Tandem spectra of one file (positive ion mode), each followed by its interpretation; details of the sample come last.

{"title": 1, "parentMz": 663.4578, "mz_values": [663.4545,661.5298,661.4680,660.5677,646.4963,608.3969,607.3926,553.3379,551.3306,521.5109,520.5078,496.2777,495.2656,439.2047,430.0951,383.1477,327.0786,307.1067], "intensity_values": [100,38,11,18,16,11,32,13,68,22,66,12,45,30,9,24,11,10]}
Precursor loses C4H8 to 607.3926. Ion formula C42H64O4P+; adduct and structure open. Retention time: 730 s.

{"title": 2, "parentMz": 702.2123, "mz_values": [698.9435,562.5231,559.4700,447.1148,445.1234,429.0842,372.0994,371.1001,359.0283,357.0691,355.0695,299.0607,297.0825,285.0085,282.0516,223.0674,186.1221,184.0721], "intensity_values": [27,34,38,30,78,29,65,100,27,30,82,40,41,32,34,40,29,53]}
Reads as siloxane background ion. This scan alone may not settle the call. Estimated probability 0.93. Retention time: 733 s.

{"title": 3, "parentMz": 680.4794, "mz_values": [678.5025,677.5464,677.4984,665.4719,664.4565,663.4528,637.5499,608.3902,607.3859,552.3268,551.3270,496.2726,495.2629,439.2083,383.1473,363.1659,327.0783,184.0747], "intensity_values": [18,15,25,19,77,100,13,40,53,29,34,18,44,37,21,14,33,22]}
Precursor loses NH3 to 663.4528. Assigned ions: 663.4528 C42H64O4P+, 608.3902 C37H55NO4P+, 552.3268 C33H47NO4P+, 551.3270 C34H48O4P+, 495.2629 C30H40O4P+, 184.0747 C12H10NO+. Best ion formula, uncertain: C42H67NO4P+. Estimated probability 0.74. Retention time: 736 s.

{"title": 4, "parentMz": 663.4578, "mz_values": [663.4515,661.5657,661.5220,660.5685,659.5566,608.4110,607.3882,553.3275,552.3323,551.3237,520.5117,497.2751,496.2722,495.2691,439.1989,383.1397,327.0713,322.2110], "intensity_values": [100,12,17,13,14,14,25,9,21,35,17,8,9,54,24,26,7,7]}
Ion C42H64O4P+, likely [M+H]+ of C42H63O4P; structure open. Retention time: 737 s.

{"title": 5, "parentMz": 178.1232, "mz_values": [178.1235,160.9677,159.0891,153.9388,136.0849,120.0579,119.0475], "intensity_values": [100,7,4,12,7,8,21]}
Ion formula C11H16NO+; adduct and structure open. This scan alone may not settle the call. Retention time: 737 s.

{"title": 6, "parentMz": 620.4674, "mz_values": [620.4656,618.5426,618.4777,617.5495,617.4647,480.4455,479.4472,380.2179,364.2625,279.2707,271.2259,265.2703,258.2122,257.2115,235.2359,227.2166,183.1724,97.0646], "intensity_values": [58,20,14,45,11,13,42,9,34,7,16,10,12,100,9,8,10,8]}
Precursor loses C2H8NO4P to 479.4472. Peaks explained: 479.4472 C31H59O3+, 257.2115 C15H29O3+. Probably PE O-28:1, C33H66NO7P, as [M+H]+. Estimated probability 0.75. Retention time: 738 s.

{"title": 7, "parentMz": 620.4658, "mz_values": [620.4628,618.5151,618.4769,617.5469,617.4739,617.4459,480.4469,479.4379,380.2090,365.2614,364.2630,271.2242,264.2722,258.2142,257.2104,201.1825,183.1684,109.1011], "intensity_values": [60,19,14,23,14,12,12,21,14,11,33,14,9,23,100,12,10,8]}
Ion C33H67NO7P+, likely [M+H]+ of C33H66NO7P; structure open. Class: Glycerophospholipids. Estimated probability 0.84. Retention time: 739 s.

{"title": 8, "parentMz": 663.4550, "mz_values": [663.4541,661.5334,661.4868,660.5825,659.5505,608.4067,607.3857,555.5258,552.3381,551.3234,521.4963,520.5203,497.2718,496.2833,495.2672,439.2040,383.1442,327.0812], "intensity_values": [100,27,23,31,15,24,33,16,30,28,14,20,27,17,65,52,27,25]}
Fragments: 495.2672 C30H40O4P+, 439.2040 C26H32O4P+. Ion C42H64O4P+, likely [M+H]+ of C42H63O4P; structure open. Retention time: 739 s.

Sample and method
Organism: Mus musculus
MS platform: maXis
Preparation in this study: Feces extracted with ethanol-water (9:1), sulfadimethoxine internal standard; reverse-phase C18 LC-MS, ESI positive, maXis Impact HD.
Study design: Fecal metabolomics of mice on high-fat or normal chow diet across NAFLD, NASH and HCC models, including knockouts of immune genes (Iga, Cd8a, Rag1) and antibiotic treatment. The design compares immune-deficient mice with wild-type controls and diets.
Health: NASH, adenomas, no IgA
Extract: ethanol-water (9:1)
Strain: C57Bl/6
Antibiotics: none
Genotype: Iga knockout
Treatment: normal chow diet
Method: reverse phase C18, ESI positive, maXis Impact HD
Material: feces
Time: 11 months
Dataset: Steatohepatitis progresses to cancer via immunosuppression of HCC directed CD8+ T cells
